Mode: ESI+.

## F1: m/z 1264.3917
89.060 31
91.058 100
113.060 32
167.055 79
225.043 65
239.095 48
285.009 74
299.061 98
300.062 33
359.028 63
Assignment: Reads as siloxane background ion. (p = 0.95). Retention time: 3692 s.

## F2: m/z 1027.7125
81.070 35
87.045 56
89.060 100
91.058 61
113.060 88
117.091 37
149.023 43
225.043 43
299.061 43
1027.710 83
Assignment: By mass alone: 89.060 C4H9O2+, 87.045 C4H7O2+. Commonly read as 89.060 (polyethylene glycol unit), though other structures fit. No formula scored well. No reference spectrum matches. Retention time: 3696 s.

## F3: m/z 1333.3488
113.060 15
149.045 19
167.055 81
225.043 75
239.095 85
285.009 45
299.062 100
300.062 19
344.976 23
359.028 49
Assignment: Reads as siloxane background ion. (p = 0.95). Retention time: 3713 s.

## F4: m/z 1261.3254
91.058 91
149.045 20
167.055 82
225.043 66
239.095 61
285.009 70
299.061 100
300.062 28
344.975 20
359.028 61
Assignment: Reads as siloxane background ion. (p = 0.95). Retention time: 3700 s.

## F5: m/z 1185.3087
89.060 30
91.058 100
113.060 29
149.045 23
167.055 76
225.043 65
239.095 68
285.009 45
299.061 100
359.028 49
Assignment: Reads as siloxane background ion. (p = 0.95). Retention time: 3715 s.

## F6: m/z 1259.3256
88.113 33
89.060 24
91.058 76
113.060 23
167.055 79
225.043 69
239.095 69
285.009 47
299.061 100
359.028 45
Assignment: Reads as siloxane background ion. (p = 0.95). Retention time: 3704 s.

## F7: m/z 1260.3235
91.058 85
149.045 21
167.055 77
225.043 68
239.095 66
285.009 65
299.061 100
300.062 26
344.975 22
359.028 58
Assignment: Reads as siloxane background ion. (p = 0.95). Retention time: 3694 s.

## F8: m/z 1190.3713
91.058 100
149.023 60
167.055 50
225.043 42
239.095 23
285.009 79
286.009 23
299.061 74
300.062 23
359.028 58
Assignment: Reads as siloxane background ion. (p = 0.95). Retention time: 3690 s.

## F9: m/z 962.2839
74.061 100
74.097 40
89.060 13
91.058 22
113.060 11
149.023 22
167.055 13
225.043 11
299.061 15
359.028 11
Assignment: By mass alone: 89.060 C4H9O2+, 74.097 C4H12N+, 74.061 C3H8NO+. No formula scored well. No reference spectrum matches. Retention time: 3693 s.

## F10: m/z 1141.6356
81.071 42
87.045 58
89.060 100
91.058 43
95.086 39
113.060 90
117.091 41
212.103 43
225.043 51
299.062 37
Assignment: By mass alone: 89.060 C4H9O2+, 87.045 C4H7O2+, 81.071 C6H9+. Commonly read as 89.060 (polyethylene glycol unit), though other structures fit. No formula scored well. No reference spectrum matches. Retention time: 3715 s.

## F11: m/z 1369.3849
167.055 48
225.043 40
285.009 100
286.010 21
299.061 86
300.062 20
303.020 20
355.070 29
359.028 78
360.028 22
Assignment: Reads as siloxane background ion. (p = 0.95). Retention time: 3690 s.

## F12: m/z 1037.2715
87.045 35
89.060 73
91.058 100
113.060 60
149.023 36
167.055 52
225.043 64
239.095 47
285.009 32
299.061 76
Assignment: Reads as siloxane background ion. (p = 0.95). Retention time: 3708 s.

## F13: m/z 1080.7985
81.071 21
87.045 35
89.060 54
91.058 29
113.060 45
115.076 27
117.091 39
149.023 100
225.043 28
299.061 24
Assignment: By mass alone: 89.060 C4H9O2+, 87.045 C4H7O2+, 81.071 C6H9+. Commonly read as 89.060 (polyethylene glycol unit), though other structures fit. No formula scored well. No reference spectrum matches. Retention time: 3692 s.

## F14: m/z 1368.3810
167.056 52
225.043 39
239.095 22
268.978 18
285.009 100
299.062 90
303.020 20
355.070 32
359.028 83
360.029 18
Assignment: Reads as siloxane background ion. (p = 0.95). Retention time: 3706 s.

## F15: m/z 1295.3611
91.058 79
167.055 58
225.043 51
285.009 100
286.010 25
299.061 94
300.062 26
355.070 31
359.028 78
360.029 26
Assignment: Reads as siloxane background ion. (p = 0.95). Retention time: 3690 s.

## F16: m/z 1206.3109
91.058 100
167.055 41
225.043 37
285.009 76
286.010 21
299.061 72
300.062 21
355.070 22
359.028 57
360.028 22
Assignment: Reads as siloxane background ion. (p = 0.95). Retention time: 3692 s.

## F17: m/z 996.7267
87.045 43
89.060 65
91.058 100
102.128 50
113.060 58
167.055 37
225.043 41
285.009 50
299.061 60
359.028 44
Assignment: By mass alone: 102.128 C6H16N+, 89.060 C4H9O2+, 87.045 C4H7O2+. Commonly read as 89.060 (polyethylene glycol unit), though other structures fit. No formula scored well. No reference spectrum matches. Retention time: 3693 s.

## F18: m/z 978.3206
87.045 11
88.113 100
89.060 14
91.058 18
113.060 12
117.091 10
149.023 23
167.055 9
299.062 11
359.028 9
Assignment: By mass alone: 89.060 C4H9O2+, 88.113 C5H14N+, 87.045 C4H7O2+. No formula scored well. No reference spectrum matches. Retention time: 3693 s.

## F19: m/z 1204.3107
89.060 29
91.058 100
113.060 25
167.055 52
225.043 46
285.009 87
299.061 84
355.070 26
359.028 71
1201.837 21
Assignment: Reads as siloxane background ion. (p = 0.95). Retention time: 3694 s.

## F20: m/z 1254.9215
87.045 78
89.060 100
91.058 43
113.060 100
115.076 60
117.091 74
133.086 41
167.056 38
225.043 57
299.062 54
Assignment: By mass alone: 89.060 C4H9O2+, 87.045 C4H7O2+. Commonly read as 89.060 (polyethylene glycol unit), though other structures fit. No formula scored well. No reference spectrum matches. Retention time: 3702 s.

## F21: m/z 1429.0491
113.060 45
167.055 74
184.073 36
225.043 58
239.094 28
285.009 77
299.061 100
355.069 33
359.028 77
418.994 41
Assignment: Reads as siloxane background ion. (p = 0.95). Retention time: 3691 s.

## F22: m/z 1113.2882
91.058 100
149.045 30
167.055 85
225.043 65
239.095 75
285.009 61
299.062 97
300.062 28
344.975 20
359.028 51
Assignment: Reads as siloxane background ion. (p = 0.95). Retention time: 3698 s.

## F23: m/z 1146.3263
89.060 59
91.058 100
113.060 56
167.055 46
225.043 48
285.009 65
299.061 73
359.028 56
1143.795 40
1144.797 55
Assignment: Reads as siloxane background ion. (p = 0.95). Retention time: 3702 s.

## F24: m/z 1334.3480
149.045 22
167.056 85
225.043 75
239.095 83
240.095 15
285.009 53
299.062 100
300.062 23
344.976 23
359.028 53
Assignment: Reads as siloxane background ion. (p = 0.95). Retention time: 3699 s.

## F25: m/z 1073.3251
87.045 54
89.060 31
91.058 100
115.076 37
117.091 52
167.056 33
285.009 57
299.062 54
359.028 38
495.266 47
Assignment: By mass alone: 89.060 C4H9O2+, 87.045 C4H7O2+. Commonly read as 89.060 (polyethylene glycol unit), though other structures fit. No formula scored well. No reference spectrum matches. Retention time: 3713 s.

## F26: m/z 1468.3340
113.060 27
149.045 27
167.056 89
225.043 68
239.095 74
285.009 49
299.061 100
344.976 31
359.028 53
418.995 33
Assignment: Reads as siloxane background ion. (p = 0.95). Retention time: 3718 s.

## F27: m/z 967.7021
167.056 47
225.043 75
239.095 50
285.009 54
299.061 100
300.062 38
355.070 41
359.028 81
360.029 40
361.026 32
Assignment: Reads as siloxane background ion. (p = 0.95). Retention time: 3696 s.

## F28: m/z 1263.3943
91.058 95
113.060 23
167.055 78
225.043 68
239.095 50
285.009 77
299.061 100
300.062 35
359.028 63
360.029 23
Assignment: Reads as siloxane background ion. (p = 0.95). Retention time: 3697 s.

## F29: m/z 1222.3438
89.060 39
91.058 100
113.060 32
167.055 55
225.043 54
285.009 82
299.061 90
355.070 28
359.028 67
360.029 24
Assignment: Reads as siloxane background ion. (p = 0.95). Retention time: 3704 s.

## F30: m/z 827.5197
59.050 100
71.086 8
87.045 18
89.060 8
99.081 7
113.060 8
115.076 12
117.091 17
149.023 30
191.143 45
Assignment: By mass alone: 89.060 C4H9O2+, 87.045 C4H7O2+, 71.086 C5H11+, 59.050 C3H7O+. No formula scored well. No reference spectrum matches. Retention time: 3702 s.

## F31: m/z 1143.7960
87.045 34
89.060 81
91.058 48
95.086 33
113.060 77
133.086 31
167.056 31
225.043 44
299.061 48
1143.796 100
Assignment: By mass alone: 89.060 C4H9O2+, 87.045 C4H7O2+. Commonly read as 89.060 (polyethylene glycol unit), though other structures fit. No formula scored well. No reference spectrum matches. Retention time: 3720 s.

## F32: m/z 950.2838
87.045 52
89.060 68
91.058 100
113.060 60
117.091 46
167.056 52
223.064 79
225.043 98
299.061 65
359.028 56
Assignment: By mass alone: 89.060 C4H9O2+, 87.045 C4H7O2+. Commonly read as 89.060 (polyethylene glycol unit), though other structures fit. No formula scored well. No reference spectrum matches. Retention time: 3705 s.

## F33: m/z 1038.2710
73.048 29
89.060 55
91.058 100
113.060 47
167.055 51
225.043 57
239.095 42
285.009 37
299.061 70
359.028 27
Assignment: Reads as siloxane background ion. (p = 0.95). Retention time: 3700 s.

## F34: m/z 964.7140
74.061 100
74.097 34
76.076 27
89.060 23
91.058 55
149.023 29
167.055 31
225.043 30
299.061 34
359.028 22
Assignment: By mass alone: 89.060 C4H9O2+, 76.076 C3H10NO+, 74.097 C4H12N+, 74.061 C3H8NO+. Commonly read as 89.060 (polyethylene glycol unit), though other structures fit. No formula scored well. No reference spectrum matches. Retention time: 3698 s.

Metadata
Species: Theonella swinhoei
Acquired on: Q Exactive
Strain: yellow chemotype
Data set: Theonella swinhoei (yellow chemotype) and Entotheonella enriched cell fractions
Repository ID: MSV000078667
